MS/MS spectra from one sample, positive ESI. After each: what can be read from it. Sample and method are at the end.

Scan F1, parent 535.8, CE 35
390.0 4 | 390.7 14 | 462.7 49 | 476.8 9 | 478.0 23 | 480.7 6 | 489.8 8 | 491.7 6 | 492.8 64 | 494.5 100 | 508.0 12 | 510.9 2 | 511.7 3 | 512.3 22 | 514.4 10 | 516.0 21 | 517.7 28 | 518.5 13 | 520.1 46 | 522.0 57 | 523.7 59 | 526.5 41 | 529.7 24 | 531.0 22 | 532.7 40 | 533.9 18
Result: Reads as inorganic or metal-containing ion. RT = 5.1 min

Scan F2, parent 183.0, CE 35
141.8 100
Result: Reads as inorganic or metal-containing ion. RT = 6.1 min

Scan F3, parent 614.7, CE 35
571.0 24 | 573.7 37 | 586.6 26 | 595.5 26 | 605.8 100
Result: Reads as inorganic or metal-containing ion. RT = 6.3 min

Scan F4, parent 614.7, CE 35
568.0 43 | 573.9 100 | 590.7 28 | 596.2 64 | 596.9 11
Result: Reads as inorganic or metal-containing ion. RT = 7.7 min

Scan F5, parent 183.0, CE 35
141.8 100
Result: Reads as inorganic or metal-containing ion. RT = 6.9 min

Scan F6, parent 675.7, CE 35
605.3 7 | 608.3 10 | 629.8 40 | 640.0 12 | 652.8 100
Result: Reads as inorganic or metal-containing ion. RT = 6.1 min

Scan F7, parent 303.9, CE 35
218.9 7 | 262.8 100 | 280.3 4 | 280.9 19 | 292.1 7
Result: Reads as inorganic or metal-containing ion. RT = 5.6 min

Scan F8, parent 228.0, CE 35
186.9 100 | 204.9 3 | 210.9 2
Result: Reads as inorganic or metal-containing ion. RT = 5.2 min

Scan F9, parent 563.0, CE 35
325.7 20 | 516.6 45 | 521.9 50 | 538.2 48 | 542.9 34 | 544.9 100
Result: Reads as inorganic or metal-containing ion. RT = 7.5 min

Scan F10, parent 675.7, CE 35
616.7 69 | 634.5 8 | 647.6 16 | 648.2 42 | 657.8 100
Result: Reads as inorganic or metal-containing ion. RT = 7.1 min

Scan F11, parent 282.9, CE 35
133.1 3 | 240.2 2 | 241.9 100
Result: Reads as inorganic or metal-containing ion. RT = 5.3 min

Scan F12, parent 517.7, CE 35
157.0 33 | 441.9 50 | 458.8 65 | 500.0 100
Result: Reads as inorganic or metal-containing ion. The spectrum may be mixed. RT = 5.8 min

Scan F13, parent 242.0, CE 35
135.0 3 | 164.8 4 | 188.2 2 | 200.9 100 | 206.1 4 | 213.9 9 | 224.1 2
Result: Reads as inorganic or metal-containing ion. RT = 5.8 min

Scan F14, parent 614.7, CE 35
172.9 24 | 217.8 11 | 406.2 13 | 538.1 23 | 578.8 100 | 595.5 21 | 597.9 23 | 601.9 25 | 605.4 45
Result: Reads as inorganic or metal-containing ion. RT = 7.7 min

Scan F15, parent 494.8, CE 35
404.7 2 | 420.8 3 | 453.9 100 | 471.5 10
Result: Reads as inorganic or metal-containing ion. RT = 5.0 min

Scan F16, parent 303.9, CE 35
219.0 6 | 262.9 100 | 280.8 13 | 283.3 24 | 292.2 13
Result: Reads as inorganic or metal-containing ion. RT = 5.2 min

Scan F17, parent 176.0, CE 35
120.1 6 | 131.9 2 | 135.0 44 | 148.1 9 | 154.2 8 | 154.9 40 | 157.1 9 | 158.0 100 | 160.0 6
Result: Reads as inorganic or metal-containing ion. RT = 7.6 min

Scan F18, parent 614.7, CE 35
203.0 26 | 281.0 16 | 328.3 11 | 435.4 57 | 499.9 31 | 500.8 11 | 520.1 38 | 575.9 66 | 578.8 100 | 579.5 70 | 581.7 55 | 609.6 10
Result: Reads as inorganic or metal-containing ion. RT = 7.3 min

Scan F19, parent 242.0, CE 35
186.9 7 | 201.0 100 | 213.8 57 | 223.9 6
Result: Reads as inorganic or metal-containing ion. RT = 5.2 min

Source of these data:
Listed for the study as a whole: food metagenome, blank sample
Mass spectrometer: LTQ-FT (Thermo Fisher Scientific)
Sample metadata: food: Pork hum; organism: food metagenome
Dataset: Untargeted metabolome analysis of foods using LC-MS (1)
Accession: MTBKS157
